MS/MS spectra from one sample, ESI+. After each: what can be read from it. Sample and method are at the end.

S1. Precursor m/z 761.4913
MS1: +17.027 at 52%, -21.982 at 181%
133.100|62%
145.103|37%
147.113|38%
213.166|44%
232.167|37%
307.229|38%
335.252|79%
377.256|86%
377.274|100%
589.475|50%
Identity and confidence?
Fragments with one fitting formula: 147.113 C6H15N2O2+. No formula scored well. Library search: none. RT = 204 s Energy setting: 20.

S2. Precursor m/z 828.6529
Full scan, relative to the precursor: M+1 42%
262.254|22% "C18H32N+"
280.263|26% "C18H34NO+"
291.245|47%
648.586|100% "C45H76O2+•"
649.599|54%
666.555|23% "C36H76NO9+"
666.598|60% "C45H78O3+•"
666.626|29%
667.597|82%
807.465|29%
Annotation?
A weak lead: HexCer 41:2;O4, C47H89NO10, [M+H]+. (p = 0.58). RT = 280 s Energy setting: 20.

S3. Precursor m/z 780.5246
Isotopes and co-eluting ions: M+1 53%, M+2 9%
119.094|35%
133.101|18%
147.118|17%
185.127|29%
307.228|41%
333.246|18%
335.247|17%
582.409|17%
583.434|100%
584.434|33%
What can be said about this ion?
Fragments with one fitting formula: 147.118 C11H15+, 133.101 C10H13+. No formula scored well. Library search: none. RT = 162 s Energy setting: 20.

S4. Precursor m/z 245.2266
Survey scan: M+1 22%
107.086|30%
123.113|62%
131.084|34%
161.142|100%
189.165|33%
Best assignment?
Ion formula C18H29+; adduct and structure open. Another ion of the same compound would help confirm this. RT = 138 s Energy setting: 20.

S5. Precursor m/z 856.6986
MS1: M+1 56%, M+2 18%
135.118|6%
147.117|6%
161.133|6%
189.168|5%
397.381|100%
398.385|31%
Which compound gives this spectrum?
Tentative composition C53H94NO7+. A better scan would help confirm this. RT = 361 s Energy setting: 20.

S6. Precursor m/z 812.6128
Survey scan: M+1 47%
184.074|100% "C5H15NO4P+"
185.079|5%
812.613|21% "C46H87NO8P+ precursor"
Identity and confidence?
Likely formula C46H86NO8P ([M+H]+, ion C46H87NO8P+). (p = 0.81). RT = 277 s Energy setting: 20.

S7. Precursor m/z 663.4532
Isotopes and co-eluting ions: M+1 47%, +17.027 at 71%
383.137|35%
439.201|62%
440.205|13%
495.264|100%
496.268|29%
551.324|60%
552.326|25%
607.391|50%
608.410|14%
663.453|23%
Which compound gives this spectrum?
Tentative composition C42H64O4P+. Another ion of the same compound would help confirm this. RT = 306 s Energy setting: 20.

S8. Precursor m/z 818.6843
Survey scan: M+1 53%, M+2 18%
109.103|4%
147.118|6% "C11H15+"
161.133|6% "C12H17+"
175.149|5% "C13H19+"
179.180|4% "C13H23+"
243.212|5% "C18H27+"
383.366|100% "C28H47+"
384.369|31%
385.377|5%
401.278|7%
Which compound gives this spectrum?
Tentatively CCCCCCCCCCCCCCCC(=O)OCC1OC(OC2CCC3(C)C(=CCC4C3CCC3(C)C(C(C)CCC(C)C(C)C)CCC43)C2)C(O)C(O)C1O or a related isomer (C50H88O7, [M+NH4]+). Class: Steroids and steroid derivatives. (p = 0.54). RT = 365 s Energy setting: 20.
Candidates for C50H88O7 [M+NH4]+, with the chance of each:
- 0.54 CCCCCCCCCCCCCCCC(=O)OCC1OC(OC2CCC3(C)C(=CCC4C3CCC3(C)C(C(C)CCC(C)C(C)C)CCC43)C2)C(O)C(O)C1O
- 0.46 something else

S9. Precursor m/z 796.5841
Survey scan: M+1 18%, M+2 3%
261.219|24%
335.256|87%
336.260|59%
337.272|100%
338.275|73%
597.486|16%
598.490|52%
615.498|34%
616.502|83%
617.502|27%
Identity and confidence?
No formula scored well. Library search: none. RT = 242 s Energy setting: 20.

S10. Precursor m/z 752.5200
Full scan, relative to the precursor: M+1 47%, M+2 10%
184.073|100% "C5H15NO4P+"
185.077|6%
752.520|20% "C42H75NO8P+ precursor"
What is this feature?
Likely formula C42H74NO8P ([M+H]+, ion C42H75NO8P+). (p = 0.81). RT = 211 s Energy setting: 20.

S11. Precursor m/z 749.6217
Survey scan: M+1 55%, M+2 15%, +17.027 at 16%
109.100|15%
135.117|11%
147.124|11%
151.077|78% "C9H11O2+"
163.151|11%
165.084|13%
191.106|30% "C12H15O2+"
205.123|11% "C13H17O2+"
531.382|10%
749.627|100% "C53H81O2+ precursor"
Best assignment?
Tentative composition C53H81O2+. (p = 0.79). RT = 331 s Energy setting: 20.
Candidates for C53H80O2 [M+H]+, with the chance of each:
- 0.39 Plastoquinone, CC(C)=CCCC(C)=CCCC(C)=CCCC(C)=CCCC(C)=CCCC(C)=CCCC(C)=CCCC(C)=CCCC(C)=CCC1=CC(=O)C(C)=C(C)C1=O
- 0.09 CC(C)=CCCC(C)=CCCC(C)=CCCC(C)=CCCC(C)=CCCC=C(C)CCC(C)=CCCC(C)=CCCC(C)=CCC1=CC(=O)C(C)=C(C)C1=O
- 0.04 CC(C)=CCCC(C)=CCCC(C)=CCCC(C)=CCCC(C)=CCCC(C)=CCCC(C)=CCCC(C)=CCCC(C)=CCCC1=CC(=O)C=C(C)C1=O
- 0.48 something else

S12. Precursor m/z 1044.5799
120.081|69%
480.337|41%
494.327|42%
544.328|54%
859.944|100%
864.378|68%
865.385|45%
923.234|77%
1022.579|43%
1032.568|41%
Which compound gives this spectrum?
Likely multiply charged ion. Another ion of the same compound would help confirm this. (p = 0.90) The spectrum may be mixed. RT = 117 s Energy setting: 20.

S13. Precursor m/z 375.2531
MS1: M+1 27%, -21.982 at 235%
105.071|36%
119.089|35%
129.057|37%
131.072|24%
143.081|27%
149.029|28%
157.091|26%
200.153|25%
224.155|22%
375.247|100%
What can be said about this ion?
Fragments with one fitting formula: 105.071 C8H9+. No formula scored well. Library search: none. RT = 118 s Energy setting: 20.

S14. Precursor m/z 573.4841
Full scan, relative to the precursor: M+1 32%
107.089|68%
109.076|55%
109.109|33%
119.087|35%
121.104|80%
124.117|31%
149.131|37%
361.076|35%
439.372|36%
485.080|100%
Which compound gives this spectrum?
Fragments with one fitting formula: 109.076 C6H9N2+. No formula scored well. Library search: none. RT = 295 s Energy setting: 20.

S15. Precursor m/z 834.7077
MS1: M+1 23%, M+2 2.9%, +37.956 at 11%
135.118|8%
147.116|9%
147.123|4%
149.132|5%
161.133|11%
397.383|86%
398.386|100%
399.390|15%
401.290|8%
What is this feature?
Ion formula C51H94NO7+; adduct and structure open. The selected precursor is its M+2 isotope peak. RT = 374 s Energy setting: 20.

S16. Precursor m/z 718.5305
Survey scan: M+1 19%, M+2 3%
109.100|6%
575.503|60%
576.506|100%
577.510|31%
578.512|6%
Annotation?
Tentative composition C35H76NO13+. The call may need more than this one scan. RT = 253 s Energy setting: 20.

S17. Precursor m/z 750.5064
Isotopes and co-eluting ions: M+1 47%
184.074|100% "C5H15NO4P+"
185.078|5%
750.506|16% "C42H73NO8P+ precursor"
Identity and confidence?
Tentative composition C42H73NO8P+. (p = 0.68). RT = 199 s Energy setting: 20.

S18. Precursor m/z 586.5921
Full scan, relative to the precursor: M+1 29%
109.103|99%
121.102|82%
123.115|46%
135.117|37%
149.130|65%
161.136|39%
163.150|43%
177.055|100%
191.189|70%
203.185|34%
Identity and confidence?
No formula scored well. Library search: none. RT = 383 s Energy setting: 20.

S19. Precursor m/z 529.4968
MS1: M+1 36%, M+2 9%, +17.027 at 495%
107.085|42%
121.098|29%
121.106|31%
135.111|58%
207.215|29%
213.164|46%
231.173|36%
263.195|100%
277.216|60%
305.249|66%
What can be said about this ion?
No formula scored well. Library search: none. RT = 391 s Energy setting: 20.

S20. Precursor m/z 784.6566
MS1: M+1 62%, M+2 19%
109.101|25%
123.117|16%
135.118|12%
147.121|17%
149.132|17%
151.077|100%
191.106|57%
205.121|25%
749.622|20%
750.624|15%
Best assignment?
Likely formula C53H82O3 ([M+NH4]+, ion C53H86NO3+). RT = 330 s Energy setting: 20.

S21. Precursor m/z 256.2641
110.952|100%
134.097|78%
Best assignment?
Tentative composition C16H34NO+. A better scan would help confirm this. Much of the strong signal is not assigned to this ion. RT = 145 s Energy setting: 20.

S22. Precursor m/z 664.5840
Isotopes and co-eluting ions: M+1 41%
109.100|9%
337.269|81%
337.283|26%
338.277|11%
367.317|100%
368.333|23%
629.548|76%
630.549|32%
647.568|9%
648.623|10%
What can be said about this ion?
Ion formula C41H78NO5+; adduct and structure open. A better scan would help confirm this. Much of the strong signal is not assigned to this ion. RT = 340 s Energy setting: 20.

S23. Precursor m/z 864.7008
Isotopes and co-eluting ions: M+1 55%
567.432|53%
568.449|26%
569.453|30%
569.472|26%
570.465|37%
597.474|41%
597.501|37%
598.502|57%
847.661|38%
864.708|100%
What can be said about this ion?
Ion formula C55H94NO6+; adduct and structure open. A better scan would help confirm this. RT = 430 s Energy setting: 20.

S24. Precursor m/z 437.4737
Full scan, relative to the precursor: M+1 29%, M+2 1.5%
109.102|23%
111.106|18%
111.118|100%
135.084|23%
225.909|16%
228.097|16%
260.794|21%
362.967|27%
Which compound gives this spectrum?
Fragments with one fitting formula: 111.118 C8H15+, 109.102 C8H13+. Tentative formulas, best first: C30H61O+ (score 0.33, explains 35%). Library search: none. RT = 413 s Energy setting: 20.

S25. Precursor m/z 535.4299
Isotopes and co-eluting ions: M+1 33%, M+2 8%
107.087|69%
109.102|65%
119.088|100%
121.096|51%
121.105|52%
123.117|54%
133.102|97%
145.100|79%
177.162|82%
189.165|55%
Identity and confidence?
Fragments with one fitting formula: 133.102 C10H13+, 109.102 C8H13+. No formula scored well. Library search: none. RT = 330 s Energy setting: 20.

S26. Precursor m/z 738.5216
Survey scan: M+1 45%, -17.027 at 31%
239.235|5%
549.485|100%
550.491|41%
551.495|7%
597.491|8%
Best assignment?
Tentative composition C38H77NO10P+. RT = 235 s Energy setting: 20.

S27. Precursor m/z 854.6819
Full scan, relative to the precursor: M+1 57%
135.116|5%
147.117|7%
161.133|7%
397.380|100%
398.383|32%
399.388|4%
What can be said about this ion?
Ion formula C53H92NO7+; adduct and structure open. A better scan would help confirm this. RT = 344 s Energy setting: 20.

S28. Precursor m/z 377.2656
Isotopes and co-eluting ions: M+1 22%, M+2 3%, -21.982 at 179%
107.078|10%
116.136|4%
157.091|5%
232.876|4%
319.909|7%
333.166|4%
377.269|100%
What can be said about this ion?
Tentative composition C21H38NaO4+. Another ion of the same compound would help confirm this. RT = 138 s Energy setting: 20.

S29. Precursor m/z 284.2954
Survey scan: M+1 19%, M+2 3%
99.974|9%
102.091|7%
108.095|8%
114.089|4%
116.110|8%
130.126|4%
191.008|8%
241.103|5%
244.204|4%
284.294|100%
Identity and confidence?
Tentative composition C18H38NO+. A better scan would help confirm this. RT = 173 s Energy setting: 20.

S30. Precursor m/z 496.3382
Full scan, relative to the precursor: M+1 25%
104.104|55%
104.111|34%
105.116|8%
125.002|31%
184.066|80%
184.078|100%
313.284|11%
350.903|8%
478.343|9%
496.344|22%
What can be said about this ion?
Ion formula C24H51NO7P+; adduct and structure open. A better scan would help confirm this. Much of the strong signal is not assigned to this ion. RT = 113 s Energy setting: 20.

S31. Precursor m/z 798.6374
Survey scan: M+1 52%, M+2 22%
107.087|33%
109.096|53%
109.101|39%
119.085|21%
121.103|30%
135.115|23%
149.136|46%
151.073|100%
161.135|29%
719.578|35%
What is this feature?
Fragments with one fitting formula: 109.101 C8H13+, 107.087 C8H11+. No formula scored well. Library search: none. RT = 360 s Energy setting: 20.

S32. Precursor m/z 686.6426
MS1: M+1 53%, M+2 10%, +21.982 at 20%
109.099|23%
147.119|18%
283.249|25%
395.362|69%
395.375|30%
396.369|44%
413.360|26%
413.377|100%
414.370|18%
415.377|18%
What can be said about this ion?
Tentative composition C45H84NO3+. RT = 463 s Energy setting: 20.

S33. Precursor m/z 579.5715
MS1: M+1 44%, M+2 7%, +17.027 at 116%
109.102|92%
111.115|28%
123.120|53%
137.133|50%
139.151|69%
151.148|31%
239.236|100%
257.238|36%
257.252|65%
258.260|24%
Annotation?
Fragments with one fitting formula: 151.148 C11H19+, 137.133 C10H17+, 109.102 C8H13+. No formula scored well. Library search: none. RT = 410 s Energy setting: 20.

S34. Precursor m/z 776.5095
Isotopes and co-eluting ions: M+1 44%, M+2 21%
137.061|11% "C8H9O2+"
184.083|8% "C5H14NO6+"
277.179|100%
278.180|20%
589.445|79% "C36H61O6+"
590.437|26%
590.459|11%
596.403|20%
635.492|47% "C38H67O7+"
636.490|33% "C38H69O5P+•"
Which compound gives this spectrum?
Tentative composition C40H75NO11P+. (p = 0.57). RT = 178 s Energy setting: 20.

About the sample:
Listed for the study as a whole: Arabidopsis thaliana, Oryza sativa, Solanum melongena, blank sample
Acquired on: Waters XEVO-G2QTOF
Title: A lipidome atlas in MS-DIAL 4 (Plants study)
Accession: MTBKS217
